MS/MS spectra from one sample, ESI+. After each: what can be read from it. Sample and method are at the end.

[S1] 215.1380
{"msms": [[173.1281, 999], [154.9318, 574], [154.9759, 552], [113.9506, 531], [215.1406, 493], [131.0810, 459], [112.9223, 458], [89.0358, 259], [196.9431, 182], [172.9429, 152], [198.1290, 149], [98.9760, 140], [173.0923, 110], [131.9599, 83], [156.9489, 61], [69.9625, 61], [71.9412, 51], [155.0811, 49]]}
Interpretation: Best ion formula, uncertain: C10H19N2O3+. Observed at 18.8 min.

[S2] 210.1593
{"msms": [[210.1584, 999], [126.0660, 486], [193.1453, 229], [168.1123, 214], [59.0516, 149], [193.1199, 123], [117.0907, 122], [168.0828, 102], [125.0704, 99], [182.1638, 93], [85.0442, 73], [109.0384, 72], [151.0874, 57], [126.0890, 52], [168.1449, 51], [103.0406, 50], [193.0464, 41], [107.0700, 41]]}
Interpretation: Best ion formula, uncertain: C11H20N3O+. This spectrum alone may not be enough to confirm it. Observed at 18.5 min.
Peaks:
- 210.1584 = C11H20N3O+ (precursor)
- 182.1638 = C10H20N3+ loss of CO
- 168.1123 = C8H14N3O+ loss of C3H6
- 151.0874 = C8H11N2O+ loss of C3H9N
- 126.0660 = C5H8N3O+ loss of C6H12
- 125.0704 = C6H9N2O+ loss of C5H11N
- 109.0384 = C5H5N2O+ loss of C6H15N

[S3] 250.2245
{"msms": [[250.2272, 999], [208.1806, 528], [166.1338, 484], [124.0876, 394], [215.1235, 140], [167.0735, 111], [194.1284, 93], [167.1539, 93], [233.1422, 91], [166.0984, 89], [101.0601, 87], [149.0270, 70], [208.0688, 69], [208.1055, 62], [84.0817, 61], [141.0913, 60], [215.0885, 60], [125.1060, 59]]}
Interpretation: Low-mass fragments fit 84.0817 C5H10N+. Observed at 17.0 min.

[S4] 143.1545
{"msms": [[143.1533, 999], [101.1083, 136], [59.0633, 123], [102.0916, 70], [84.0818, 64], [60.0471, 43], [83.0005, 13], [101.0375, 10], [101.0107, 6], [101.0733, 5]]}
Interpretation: C8H19N2+; most likely C8H18N2 as [M+H]+. No structure assigned. Observed at 18.9 min.

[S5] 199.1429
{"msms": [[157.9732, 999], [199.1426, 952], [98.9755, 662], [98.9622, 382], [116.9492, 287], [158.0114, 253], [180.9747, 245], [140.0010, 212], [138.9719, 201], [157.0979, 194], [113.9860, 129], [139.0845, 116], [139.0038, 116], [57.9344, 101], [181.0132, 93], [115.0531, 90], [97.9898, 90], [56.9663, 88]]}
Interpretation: Unassigned. Observed at 18.8 min.

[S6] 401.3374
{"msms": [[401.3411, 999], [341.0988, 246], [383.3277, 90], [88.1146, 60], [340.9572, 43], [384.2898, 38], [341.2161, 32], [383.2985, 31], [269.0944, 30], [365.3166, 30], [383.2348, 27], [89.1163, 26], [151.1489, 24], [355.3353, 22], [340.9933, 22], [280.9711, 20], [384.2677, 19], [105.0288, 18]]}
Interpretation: Neutral losses: H2O to 383.3277, 2 H2O to 365.3166. Low-mass fragments fit 151.1489 C11H19+. Observed at 14.7 min.

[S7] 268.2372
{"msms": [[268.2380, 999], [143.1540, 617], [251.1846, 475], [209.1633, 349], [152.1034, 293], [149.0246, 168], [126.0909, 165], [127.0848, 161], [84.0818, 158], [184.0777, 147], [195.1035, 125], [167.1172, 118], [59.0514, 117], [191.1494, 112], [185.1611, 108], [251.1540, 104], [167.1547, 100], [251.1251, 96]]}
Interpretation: Neutral losses: C3H9N to 209.1633. Low-mass fragments fit 167.1547 C10H19N2+, 143.1540 C8H19N2+, 84.0818 C5H10N+. Observed at 18.7 min.

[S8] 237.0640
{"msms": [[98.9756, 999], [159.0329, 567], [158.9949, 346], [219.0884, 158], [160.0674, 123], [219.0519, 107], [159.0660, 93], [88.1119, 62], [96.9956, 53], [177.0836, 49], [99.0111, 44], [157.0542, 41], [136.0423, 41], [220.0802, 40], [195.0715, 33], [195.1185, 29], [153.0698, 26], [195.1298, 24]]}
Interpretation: Likely metal adduct ion. Observed at 18.9 min.

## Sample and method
Source given for the study: Homo sapiens
Data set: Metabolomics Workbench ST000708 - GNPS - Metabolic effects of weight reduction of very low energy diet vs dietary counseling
